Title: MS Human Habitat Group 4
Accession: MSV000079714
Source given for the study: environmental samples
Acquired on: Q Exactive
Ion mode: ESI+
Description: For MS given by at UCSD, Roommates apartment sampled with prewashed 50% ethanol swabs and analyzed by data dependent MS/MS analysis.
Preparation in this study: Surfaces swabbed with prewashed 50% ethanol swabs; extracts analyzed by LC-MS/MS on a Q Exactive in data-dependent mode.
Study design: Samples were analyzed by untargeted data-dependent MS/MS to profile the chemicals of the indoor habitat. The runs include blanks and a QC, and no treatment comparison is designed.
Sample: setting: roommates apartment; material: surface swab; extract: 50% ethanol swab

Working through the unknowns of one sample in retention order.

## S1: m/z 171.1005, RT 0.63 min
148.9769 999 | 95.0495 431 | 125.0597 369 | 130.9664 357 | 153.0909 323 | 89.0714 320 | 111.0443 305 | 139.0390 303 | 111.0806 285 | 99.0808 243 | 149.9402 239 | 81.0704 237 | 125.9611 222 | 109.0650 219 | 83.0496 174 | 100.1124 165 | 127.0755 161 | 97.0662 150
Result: The ion is C9H15O3+. A better scan would help confirm this.

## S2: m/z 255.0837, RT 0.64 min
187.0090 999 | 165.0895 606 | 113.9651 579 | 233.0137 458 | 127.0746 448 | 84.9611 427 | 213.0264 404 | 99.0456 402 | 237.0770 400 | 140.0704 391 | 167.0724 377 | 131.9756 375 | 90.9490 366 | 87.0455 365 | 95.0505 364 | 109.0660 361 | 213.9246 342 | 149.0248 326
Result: No formula scored well. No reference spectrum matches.

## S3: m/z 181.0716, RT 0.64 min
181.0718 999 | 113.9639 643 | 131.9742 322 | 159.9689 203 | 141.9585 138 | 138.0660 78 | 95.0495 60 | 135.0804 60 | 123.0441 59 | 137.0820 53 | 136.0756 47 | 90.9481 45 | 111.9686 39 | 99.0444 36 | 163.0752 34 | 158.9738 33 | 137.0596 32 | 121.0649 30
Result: Best ion formula, uncertain: C7H9N4O2+. Some main peaks are unassigned, so the spectrum may be mixed.

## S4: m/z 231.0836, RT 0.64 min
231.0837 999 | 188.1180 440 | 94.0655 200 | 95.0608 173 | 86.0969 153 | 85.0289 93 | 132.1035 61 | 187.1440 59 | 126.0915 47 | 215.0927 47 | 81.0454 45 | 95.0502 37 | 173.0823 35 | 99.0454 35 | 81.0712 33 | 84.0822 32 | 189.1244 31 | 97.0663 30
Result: By mass alone: 126.0915 C7H12NO+. No formula scored well. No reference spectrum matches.

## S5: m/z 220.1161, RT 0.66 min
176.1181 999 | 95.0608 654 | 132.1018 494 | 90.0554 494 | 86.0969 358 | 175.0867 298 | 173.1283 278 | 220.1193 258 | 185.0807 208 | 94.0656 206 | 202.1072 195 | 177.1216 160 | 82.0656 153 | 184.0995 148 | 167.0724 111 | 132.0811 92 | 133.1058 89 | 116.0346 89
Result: Best ion formula, uncertain: C9H18NO5+.

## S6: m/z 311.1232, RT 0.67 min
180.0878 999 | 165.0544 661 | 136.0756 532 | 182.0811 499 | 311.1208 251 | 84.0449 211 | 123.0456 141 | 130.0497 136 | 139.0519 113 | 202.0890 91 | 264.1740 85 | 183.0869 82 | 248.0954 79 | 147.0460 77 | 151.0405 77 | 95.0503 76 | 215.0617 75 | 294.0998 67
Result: [M+H]+ of C14H18N2O6; probably Glutamyltyrosine, NC(CCC(=O)NC(Cc1ccc(O)cc1)C(=O)O)C(=O)O or a near isomer. Class: Carboxylic acids and derivatives. A better scan would help confirm this.
Possible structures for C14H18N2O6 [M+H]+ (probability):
  Glutamyltyrosine, NC(CCC(=O)NC(Cc1ccc(O)cc1)C(=O)O)C(=O)O, p=0.43
  something else, p=0.57
Annotated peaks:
  84.0449 C4H6NO+
  130.0497 C5H8NO3+
  136.0756 C8H10NO+
  165.0544 C9H9O3+
  180.0878 C6H14NO5+
  182.0811 C9H12NO3+
  311.1208 C14H19N2O6+ precursor

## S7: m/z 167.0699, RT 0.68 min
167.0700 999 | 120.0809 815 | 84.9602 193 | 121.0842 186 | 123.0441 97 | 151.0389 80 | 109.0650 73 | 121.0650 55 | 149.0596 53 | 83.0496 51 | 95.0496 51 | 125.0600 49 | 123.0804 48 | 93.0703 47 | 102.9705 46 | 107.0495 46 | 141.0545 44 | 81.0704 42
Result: By mass alone: 125.0600 C7H9O2+, 123.0441 C7H7O2+, 121.0650 C8H9O+, 109.0650 C7H9O+, 107.0495 C7H7O+, 95.0496 C6H7O+, 93.0703 C7H9+, 83.0496 C5H7O+, 81.0704 C6H9+. No formula scored well. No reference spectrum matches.

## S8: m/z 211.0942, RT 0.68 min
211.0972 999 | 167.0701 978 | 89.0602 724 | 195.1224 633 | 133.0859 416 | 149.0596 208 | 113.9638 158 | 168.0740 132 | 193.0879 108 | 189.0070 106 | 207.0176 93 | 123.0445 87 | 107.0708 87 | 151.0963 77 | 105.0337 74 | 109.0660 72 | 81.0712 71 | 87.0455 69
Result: By mass alone: 107.0708 C4H11O3+, 89.0602 C4H9O2+. Commonly read as 89.0602 (polyethylene glycol unit), though other structures fit. No formula scored well. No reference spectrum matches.
